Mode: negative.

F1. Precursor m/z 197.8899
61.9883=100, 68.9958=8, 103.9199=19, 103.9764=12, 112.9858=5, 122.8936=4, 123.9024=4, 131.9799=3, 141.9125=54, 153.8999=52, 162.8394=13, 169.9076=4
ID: Reads as inorganic or metal-containing ion. Confidence 0.80. Observed at 4.9 min. CE 57.

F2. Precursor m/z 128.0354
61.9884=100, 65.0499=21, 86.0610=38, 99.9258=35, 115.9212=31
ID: Best ion formula, uncertain: C5H6NO3-. Some main peaks are unassigned, so the spectrum may be mixed. Observed at 4.9 min. CE 57.

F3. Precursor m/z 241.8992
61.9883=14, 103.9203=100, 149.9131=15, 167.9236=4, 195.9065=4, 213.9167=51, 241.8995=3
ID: Reads as inorganic or metal-containing ion. Confidence 0.80. Observed at 5.0 min. CE 57.

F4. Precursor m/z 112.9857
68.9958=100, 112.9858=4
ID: [M-H]- of C2HF3O2, probably Trifluoroacetic acid, O=C(O)C(F)(F)F. This scan alone may not settle the call. Confidence 0.76. Observed at 5.0 min. CE 57.
Fragment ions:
  m/z 68.9958 CF3- loss of CO2
  m/z 112.9858 C2F3O2- precursor
Structure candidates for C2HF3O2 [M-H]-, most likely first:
  Trifluoroacetic acid, O=C(O)C(F)(F)F (0.76)
  none of these (0.24)

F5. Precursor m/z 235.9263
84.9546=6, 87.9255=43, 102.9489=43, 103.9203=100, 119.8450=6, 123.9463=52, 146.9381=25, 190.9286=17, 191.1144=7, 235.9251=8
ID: Reads as inorganic or metal-containing ion. Confidence 0.80. Observed at 4.9 min. CE 57.

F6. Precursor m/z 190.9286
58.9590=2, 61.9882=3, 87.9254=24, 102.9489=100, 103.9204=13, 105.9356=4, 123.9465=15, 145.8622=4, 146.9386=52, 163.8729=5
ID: Reads as inorganic or metal-containing ion. Confidence 0.80. Observed at 4.9 min. CE 57.

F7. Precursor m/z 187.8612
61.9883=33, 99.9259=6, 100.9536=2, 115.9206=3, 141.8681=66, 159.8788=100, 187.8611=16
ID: Reads as inorganic or metal-containing ion. Confidence 0.80. Observed at 4.9 min. CE 57.

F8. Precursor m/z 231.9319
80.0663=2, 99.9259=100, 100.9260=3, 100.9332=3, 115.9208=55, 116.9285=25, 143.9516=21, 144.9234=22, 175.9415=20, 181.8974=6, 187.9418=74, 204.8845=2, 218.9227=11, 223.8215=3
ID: Reads as inorganic or metal-containing ion. Confidence 0.80. Observed at 4.9 min. CE 57.

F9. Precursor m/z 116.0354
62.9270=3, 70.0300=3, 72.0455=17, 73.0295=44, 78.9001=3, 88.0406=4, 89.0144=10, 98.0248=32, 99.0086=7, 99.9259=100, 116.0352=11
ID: Ion formula C4H6NO3-; adduct and structure open. Observed at 4.9 min. CE 57.

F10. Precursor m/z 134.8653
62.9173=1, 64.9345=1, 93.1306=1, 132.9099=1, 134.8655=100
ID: Reads as inorganic or metal-containing ion. Confidence 0.65. Observed at 5.0 min. CE 57.

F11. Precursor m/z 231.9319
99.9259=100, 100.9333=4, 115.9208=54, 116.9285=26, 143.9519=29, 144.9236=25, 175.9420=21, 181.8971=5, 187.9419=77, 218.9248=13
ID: Reads as inorganic or metal-containing ion. Confidence 0.80. Observed at 5.0 min. CE 57.

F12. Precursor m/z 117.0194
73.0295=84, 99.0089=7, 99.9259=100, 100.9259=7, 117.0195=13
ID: [M-H]- of C4H6O4, probably Succinic acid, O=C(O)CCC(=O)O. Observed at 4.9 min. CE 57.

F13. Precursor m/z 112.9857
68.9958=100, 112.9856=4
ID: [M-H]- of C2HF3O2; best candidate, uncertain: Trifluoroacetic acid, O=C(O)C(F)(F)F. This scan alone may not settle the call. Confidence 0.55. Observed at 4.9 min. CE 57.
Fragment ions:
  m/z 68.9958 CF3- loss of CO2
  m/z 112.9856 C2F3O2- precursor
Structure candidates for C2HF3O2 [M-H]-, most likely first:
  Trifluoroacetic acid, O=C(O)C(F)(F)F (0.55)
  2,2-difluoro-2-hydroxyacetyl fluoride, O=C(F)C(O)(F)F (0.05)
  difluoromethyl carbonofluoridate, O=C(F)OC(F)F (0.04)
  none of these (0.36)

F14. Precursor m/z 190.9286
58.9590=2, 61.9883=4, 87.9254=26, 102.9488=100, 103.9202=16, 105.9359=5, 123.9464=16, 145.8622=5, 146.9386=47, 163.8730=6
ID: Reads as inorganic or metal-containing ion. Confidence 0.80. Observed at 5.0 min. CE 57.

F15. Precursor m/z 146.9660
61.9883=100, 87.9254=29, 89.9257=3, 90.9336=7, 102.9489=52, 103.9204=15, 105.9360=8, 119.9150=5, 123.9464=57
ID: Reads as inorganic or metal-containing ion. Confidence 0.80. The spectrum may be mixed. Observed at 4.9 min. CE 57.

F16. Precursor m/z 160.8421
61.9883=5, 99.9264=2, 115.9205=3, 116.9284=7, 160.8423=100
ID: Reads as inorganic or metal-containing ion. Confidence 0.80. Observed at 4.9 min. CE 57.

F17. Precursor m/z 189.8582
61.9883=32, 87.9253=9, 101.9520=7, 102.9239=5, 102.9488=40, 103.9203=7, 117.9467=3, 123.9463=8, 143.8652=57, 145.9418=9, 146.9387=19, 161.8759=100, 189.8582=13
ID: Reads as inorganic or metal-containing ion. Confidence 0.80. Observed at 4.9 min. CE 57.

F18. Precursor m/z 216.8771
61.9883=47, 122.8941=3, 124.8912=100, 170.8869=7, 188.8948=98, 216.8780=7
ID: Reads as inorganic or metal-containing ion. Confidence 0.80. Observed at 4.9 min. CE 57.

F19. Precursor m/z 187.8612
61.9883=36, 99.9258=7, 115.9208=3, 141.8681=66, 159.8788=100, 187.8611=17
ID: Reads as inorganic or metal-containing ion. Confidence 0.80. Observed at 5.0 min. CE 57.

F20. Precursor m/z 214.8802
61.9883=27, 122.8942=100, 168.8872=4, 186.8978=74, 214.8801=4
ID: Reads as inorganic or metal-containing ion. Confidence 0.80. Observed at 4.9 min. CE 57.

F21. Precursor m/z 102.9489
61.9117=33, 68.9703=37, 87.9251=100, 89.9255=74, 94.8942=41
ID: Reads as inorganic or metal-containing ion. Confidence 0.65. Observed at 4.9 min. CE 57.

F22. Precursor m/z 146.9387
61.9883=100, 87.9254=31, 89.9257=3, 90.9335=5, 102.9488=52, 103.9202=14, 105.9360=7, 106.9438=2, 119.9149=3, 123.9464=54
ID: Reads as inorganic or metal-containing ion. Confidence 0.80. Observed at 5.0 min. CE 57.

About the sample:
Species named by the depositors: Eggerthella lenta
Instrument: Thermo Q Exactive HF hybrid Orbitrap
Sample: strain: c; chromatography: HILIC; ACQUITY UPLC BEH Amide (150 x 2.1mm,1.7um); time: 44; arg group: HR; sample: HR_c_TP3i_3; time point: TP3
Study: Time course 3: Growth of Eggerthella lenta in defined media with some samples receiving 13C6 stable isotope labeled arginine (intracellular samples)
